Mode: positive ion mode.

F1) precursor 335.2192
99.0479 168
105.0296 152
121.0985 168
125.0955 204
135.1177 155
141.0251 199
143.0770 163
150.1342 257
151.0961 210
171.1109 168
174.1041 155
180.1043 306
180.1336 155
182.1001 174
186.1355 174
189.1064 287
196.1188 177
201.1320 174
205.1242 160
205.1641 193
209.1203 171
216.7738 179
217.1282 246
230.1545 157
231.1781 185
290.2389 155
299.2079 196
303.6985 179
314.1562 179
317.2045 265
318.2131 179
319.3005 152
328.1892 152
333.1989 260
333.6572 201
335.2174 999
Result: Best ion formula, uncertain: C18H32NaO4+. A better scan would help confirm this. Some main peaks are unassigned, so the spectrum may be mixed. Retention time: 340 s.

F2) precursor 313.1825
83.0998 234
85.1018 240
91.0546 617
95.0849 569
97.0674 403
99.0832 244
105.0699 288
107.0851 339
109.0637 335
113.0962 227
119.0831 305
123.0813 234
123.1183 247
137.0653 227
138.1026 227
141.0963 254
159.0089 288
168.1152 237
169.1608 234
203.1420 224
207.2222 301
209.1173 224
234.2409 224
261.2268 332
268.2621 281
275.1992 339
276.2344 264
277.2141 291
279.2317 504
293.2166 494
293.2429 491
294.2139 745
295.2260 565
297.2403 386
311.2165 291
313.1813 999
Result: Best ion formula, uncertain: C20H25O3+. May be an in-source fragment. Some main peaks are unassigned, so the spectrum may be mixed. Retention time: 349 s.

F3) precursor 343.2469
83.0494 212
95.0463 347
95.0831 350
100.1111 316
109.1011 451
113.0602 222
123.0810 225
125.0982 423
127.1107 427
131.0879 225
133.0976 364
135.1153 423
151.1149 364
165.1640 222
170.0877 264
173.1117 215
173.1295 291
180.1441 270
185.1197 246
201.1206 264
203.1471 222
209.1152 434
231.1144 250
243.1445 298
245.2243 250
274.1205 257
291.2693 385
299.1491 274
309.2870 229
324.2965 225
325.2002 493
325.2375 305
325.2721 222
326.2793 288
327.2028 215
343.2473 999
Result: Best ion formula, uncertain: C19H35O5+. A better scan would help confirm this. Some main peaks are unassigned, so the spectrum may be mixed. Retention time: 342 s.

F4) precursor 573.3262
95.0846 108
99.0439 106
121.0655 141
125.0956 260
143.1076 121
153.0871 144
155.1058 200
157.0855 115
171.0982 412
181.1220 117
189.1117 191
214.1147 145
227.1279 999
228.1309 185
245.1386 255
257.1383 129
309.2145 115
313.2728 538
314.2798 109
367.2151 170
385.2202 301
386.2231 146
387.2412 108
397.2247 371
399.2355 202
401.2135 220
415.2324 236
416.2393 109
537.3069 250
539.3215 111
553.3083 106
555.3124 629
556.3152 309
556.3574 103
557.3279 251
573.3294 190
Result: Precursor loses H2O to 555.3124, 2 H2O to 537.3069. Small ions: 143.1076 C8H15O2+, 121.0655 C8H9O+. Retention time: 339 s.

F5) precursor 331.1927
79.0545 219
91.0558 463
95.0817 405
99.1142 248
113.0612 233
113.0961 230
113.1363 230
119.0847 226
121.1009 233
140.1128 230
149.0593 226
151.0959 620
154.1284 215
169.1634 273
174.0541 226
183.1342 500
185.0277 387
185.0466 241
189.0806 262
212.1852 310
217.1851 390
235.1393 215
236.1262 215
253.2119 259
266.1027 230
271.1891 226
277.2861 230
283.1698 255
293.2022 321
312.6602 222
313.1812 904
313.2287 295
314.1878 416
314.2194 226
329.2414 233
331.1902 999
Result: Best ion formula, uncertain: C20H27O4+. A better scan would help confirm this. Some main peaks are unassigned, so the spectrum may be mixed. Retention time: 346 s.

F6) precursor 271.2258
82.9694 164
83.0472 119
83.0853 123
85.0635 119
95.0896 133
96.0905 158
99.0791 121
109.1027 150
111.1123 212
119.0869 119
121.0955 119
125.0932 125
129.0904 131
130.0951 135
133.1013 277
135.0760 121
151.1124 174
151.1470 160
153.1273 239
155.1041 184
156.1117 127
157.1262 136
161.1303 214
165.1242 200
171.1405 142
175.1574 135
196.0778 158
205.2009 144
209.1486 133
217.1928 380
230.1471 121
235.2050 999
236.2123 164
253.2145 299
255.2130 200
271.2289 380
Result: Ion formula C16H31O3+; adduct and structure open. A better scan would help confirm this. Some main peaks are unassigned, so the spectrum may be mixed. Retention time: 346 s.

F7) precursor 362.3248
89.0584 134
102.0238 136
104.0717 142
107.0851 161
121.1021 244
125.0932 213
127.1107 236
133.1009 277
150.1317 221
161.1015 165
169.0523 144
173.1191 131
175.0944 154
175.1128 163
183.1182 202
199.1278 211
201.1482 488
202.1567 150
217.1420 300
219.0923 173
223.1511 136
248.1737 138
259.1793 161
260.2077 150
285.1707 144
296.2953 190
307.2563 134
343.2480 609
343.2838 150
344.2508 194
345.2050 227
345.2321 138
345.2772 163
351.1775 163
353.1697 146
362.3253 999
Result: Best ion formula, uncertain: C20H44NO4+. A better scan would help confirm this. Some main peaks are unassigned, so the spectrum may be mixed. Retention time: 344 s.

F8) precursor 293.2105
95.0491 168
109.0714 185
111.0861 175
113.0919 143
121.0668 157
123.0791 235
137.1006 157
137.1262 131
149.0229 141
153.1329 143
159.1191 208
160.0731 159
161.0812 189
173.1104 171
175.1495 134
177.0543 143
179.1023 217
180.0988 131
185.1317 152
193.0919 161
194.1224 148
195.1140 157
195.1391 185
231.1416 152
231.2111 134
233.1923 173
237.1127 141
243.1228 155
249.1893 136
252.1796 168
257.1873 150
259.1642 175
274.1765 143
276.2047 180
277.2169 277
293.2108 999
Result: Ion formula C18H29O3+; adduct and structure open. A better scan would help confirm this. Some main peaks are unassigned, so the spectrum may be mixed. Retention time: 346 s.

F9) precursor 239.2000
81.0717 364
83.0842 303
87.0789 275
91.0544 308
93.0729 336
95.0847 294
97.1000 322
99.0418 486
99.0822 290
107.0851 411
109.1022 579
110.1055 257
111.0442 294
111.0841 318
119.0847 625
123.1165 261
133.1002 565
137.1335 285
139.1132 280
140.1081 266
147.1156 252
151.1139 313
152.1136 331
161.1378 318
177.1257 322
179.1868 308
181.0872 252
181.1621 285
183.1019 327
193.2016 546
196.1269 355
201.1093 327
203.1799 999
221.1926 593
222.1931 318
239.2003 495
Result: Ion formula C15H27O2+; adduct and structure open. Some main peaks are unassigned, so the spectrum may be mixed. Retention time: 350 s.

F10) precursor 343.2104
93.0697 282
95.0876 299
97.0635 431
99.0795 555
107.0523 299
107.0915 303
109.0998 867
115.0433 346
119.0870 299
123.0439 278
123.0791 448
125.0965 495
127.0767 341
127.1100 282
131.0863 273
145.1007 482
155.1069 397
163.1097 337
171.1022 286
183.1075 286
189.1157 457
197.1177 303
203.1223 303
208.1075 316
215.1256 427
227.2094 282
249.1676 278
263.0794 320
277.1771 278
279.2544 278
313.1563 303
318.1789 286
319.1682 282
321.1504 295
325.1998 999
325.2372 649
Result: Best ion formula, uncertain: C18H31O6+. A better scan would help confirm this. Retention time: 340 s.

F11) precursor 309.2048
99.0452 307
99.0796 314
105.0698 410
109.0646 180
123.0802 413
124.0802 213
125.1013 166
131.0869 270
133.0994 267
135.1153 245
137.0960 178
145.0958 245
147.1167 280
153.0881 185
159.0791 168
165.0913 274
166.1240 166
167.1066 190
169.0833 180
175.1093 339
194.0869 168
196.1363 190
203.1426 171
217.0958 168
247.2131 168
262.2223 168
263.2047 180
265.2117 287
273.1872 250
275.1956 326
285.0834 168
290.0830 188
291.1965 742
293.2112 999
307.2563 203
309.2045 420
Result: Ion formula C18H29O4+; adduct and structure open. A better scan would help confirm this. Retention time: 345 s.

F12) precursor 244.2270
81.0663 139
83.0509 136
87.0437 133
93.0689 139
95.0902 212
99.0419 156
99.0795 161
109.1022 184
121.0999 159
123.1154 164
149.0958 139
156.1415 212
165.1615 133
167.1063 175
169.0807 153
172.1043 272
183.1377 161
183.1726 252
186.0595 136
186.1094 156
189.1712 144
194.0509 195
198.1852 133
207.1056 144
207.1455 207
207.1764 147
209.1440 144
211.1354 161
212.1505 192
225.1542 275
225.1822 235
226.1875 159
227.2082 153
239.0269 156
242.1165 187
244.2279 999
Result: Best ion formula, uncertain: C14H30NO2+. Some main peaks are unassigned, so the spectrum may be mixed. Retention time: 337 s.

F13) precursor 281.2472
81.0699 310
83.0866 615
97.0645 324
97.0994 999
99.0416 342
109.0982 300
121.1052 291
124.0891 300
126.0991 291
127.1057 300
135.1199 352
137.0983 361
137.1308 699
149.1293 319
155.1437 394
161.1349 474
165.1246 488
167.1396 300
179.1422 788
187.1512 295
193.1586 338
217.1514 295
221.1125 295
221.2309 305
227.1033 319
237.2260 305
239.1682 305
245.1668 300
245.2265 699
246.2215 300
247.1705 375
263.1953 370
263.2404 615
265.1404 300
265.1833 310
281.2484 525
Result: Ion formula C18H33O2+; adduct and structure open. Some main peaks are unassigned, so the spectrum may be mixed. Retention time: 346 s.

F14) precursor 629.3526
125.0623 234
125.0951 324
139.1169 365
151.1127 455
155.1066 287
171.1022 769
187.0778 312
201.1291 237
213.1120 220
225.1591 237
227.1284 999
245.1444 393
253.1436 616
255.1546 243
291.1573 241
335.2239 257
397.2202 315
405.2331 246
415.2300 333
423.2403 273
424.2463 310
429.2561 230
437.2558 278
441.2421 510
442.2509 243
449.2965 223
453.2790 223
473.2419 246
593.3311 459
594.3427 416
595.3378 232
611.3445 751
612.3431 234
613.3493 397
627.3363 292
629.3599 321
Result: Precursor loses 2 H2O to 593.3311. Small ions: 171.1022 C9H15O3+, 151.1127 C10H15O+. Retention time: 349 s.

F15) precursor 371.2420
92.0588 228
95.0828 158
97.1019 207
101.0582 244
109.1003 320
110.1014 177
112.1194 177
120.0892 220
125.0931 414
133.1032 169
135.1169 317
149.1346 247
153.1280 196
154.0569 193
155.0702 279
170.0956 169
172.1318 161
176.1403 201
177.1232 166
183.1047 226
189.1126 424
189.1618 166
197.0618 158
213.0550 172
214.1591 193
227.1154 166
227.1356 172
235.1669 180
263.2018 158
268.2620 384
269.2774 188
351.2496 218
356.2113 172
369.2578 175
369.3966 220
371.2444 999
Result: Best ion formula, uncertain: C20H35O6+. A better scan would help confirm this. Some main peaks are unassigned, so the spectrum may be mixed. Retention time: 343 s.

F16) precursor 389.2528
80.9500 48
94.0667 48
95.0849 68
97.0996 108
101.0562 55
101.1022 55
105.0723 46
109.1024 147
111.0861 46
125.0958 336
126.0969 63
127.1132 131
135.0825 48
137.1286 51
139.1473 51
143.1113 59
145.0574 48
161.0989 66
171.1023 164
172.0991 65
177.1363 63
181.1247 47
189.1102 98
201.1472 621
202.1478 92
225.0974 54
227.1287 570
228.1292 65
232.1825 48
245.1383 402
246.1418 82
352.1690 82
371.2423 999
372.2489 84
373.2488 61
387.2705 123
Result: Best ion formula, uncertain: C20H37O7+. Retention time: 348 s.
Fragment ions: 371.2423 C20H35O6+; 245.1383 C12H21O5+; 227.1287 C12H19O4+; 225.0974 C8H17O7+; 201.1472 C11H21O3+; 171.1023 C9H15O3+; 139.1473 C10H19+; 125.0958 C8H13O+; 95.0849 C7H11+

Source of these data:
Listed for the study as a whole: Homo sapiens, environmental samples
Acquired on: maXis
Preparation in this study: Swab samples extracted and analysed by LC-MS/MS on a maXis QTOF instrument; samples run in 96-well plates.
Material: house wall surface
Dataset: Amazon skin and environmental samples
